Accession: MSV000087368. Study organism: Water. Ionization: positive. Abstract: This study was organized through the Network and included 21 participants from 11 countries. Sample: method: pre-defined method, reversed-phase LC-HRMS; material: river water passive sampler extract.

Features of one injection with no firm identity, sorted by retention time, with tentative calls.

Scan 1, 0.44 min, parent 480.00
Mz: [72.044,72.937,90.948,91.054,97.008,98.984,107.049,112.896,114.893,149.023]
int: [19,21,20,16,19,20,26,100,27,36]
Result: Likely inorganic or metal-containing ion. A better scan would help confirm this.

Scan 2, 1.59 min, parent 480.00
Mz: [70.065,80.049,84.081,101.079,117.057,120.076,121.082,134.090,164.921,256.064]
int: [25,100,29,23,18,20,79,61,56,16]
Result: Likely inorganic or metal-containing ion. A better scan would help confirm this.

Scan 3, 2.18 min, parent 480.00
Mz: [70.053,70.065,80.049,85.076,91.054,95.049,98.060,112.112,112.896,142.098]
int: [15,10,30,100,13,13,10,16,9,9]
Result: Small ions: 142.098 C6H12N3O+, 112.112 C7H14N+, 98.060 C5H8NO+, 95.049 C6H7O+, 91.054 C7H7+, 85.076 C4H9N2+, 80.049 C5H6N+, 70.065 C4H8N+.

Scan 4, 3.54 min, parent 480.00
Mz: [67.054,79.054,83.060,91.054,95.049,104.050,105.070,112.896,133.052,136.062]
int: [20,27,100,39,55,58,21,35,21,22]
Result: Small ions: 136.062 C5H6N5+, 105.070 C8H9+, 104.050 C7H6N+, 95.049 C6H7O+, 91.054 C7H7+, 83.060 C4H7N2+, 79.054 C6H7+, 67.054 C5H7+.

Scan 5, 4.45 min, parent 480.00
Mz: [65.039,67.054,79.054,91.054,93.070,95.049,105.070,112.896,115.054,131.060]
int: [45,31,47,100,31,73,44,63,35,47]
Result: Small ions: 131.060 C8H7N2+, 115.054 C9H7+, 105.070 C8H9+, 95.049 C6H7O+, 93.070 C7H9+, 91.054 C7H7+, 79.054 C6H7+, 67.054 C5H7+, 65.039 C5H5+.

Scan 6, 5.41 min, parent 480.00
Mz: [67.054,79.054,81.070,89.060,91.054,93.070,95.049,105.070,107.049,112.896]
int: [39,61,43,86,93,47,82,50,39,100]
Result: Small ions: 107.049 C7H7O+, 105.070 C8H9+, 95.049 C6H7O+, 93.070 C7H9+, 91.054 C7H7+, 89.060 C4H9O2+, 81.070 C6H9+, 79.054 C6H7+, 67.054 C5H7+.

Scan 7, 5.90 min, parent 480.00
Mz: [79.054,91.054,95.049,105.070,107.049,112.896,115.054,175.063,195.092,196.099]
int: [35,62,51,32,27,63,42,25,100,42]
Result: Small ions: 115.054 C9H7+, 107.049 C7H7O+, 105.070 C8H9+, 95.049 C6H7O+, 91.054 C7H7+, 79.054 C6H7+.

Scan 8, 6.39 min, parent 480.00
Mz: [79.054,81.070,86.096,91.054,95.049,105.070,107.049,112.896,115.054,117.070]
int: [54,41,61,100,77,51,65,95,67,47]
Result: Likely inorganic or metal-containing ion. A better scan would help confirm this.
